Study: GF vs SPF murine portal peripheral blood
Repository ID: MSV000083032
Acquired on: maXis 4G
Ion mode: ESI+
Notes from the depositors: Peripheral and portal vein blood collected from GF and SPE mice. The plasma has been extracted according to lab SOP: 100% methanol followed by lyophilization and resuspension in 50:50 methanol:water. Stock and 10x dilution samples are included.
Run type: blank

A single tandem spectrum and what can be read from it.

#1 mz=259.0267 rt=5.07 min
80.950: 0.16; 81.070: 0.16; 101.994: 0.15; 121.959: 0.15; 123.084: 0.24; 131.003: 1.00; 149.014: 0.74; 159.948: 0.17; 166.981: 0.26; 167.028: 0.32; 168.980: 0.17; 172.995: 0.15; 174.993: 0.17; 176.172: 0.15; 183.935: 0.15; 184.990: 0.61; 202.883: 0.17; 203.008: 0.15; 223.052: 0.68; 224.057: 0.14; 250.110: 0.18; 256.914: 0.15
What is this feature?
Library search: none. No formula scored well. Neutral losses: HCl to 223.052.
